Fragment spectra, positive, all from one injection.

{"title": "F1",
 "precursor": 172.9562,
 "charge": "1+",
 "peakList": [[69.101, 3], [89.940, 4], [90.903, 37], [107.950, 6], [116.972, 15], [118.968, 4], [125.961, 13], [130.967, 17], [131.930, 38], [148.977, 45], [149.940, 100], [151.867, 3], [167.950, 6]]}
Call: Reads as inorganic or metal-containing ion. RT 525 s.

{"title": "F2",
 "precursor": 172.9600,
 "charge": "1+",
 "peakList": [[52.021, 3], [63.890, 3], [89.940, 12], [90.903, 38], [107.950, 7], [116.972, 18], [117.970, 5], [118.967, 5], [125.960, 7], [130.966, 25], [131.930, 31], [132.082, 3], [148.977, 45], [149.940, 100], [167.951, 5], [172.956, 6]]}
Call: Reads as inorganic or metal-containing ion. RT 514 s.

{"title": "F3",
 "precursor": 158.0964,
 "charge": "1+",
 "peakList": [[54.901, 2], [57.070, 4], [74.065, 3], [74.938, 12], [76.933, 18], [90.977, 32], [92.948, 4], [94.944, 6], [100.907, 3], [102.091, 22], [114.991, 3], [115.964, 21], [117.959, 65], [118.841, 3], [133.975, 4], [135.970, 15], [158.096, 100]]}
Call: Reads as inorganic or metal-containing ion. RT 528 s.

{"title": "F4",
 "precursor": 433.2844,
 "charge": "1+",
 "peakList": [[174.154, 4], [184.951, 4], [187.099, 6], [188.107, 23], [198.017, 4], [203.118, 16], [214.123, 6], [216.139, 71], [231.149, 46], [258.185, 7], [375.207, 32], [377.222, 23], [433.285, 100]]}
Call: Neutral losses: C4H8 to 377.222. Likely CCOc1ccc2c(c1)C(C)=CC(C)(C)N2c1cc(OCC)cc2c1NC(C)(C)C=C2C (C28H36N2O2, [M+H]+). Likely class: Quinolines and derivatives. RT 514 s.
Candidates for C28H36N2O2 [M+H]+, with the chance of each: 78% CCOc1ccc2c(c1)C(C)=CC(C)(C)N2c1cc(OCC)cc2c1NC(C)(C)C=C2C; 4% CCOc1ccc2c(c1)C(C)=CC(C)(C)N2c1c(OCC)ccc2c1C(C)=CC(C)(C)N2; 18% other

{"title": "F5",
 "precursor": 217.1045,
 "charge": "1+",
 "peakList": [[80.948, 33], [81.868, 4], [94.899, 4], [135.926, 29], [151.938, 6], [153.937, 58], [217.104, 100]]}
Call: Reads as inorganic or metal-containing ion. RT 505 s.

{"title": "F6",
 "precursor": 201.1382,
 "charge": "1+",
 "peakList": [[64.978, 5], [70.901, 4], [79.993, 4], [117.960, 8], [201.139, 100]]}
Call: Ion formula probably C13H17N2+. This scan alone may not settle the call. RT 520 s.

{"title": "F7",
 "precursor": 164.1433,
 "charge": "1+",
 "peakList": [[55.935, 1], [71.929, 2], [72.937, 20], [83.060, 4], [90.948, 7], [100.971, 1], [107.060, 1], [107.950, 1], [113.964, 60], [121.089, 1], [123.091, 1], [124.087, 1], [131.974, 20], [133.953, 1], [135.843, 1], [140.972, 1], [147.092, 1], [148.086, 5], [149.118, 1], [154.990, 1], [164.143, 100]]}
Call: Reads as inorganic or metal-containing ion. RT 501 s.

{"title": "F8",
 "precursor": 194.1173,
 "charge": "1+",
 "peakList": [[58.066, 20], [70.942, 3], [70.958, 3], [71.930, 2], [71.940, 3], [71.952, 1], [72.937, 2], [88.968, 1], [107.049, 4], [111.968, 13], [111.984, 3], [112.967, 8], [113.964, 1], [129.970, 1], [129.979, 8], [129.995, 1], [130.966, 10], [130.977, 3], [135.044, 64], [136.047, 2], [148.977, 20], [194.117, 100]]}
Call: Neutral losses: C3H9N to 135.044. Likely formula C11H16NO2 ([M]+, ion C11H16NO2+). RT 507 s.
Candidates for C11H16NO2 [M]+, with the chance of each: 53% (4-carboxyphenyl)methyl-trimethylazanium, C[N+](C)(C)Cc1ccc(C(=O)O)cc1; 47% other

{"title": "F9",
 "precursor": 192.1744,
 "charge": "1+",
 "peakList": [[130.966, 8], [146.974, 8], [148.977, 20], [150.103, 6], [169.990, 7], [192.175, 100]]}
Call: Composition C13H22N+; not identified further. This scan alone may not settle the call. RT 492 s.

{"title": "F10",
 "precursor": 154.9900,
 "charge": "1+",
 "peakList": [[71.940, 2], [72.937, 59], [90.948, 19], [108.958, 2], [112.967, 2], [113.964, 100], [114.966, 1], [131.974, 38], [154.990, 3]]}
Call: Reads as inorganic or metal-containing ion. RT 504 s.

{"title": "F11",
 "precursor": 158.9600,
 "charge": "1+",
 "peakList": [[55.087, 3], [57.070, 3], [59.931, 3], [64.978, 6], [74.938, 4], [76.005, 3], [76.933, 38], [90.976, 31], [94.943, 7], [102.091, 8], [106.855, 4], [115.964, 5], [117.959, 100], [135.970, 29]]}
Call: Reads as inorganic or metal-containing ion. RT 506 s.

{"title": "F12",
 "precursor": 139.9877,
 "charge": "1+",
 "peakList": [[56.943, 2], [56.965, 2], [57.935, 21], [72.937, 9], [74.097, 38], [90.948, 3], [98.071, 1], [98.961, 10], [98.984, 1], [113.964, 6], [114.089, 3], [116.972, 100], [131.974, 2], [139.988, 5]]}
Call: Reads as inorganic or metal-containing ion. RT 508 s.

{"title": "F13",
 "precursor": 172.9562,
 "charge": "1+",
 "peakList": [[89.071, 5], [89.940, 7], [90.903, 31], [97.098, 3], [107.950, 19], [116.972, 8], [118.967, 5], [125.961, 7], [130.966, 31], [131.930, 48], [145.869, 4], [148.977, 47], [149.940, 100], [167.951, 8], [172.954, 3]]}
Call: Reads as inorganic or metal-containing ion. RT 493 s.

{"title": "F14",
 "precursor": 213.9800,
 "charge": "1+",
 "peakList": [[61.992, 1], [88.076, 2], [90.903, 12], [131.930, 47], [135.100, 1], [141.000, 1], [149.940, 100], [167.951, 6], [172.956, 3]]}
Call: Reads as inorganic or metal-containing ion. RT 500 s.

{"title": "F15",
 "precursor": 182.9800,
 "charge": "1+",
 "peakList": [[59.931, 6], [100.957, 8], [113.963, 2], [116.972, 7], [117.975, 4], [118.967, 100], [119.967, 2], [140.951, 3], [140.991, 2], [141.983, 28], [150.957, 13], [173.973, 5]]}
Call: Reads as inorganic or metal-containing ion. RT 524 s.

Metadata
Organism: Rattus
Acquired on: Q Exactive
Preparation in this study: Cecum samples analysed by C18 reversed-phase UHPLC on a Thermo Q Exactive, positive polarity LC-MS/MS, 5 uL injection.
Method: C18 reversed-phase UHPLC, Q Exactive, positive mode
Material: cecum
Project: SEED - Rat Cecum
Keywords: SEED, CMI, rat, cecum
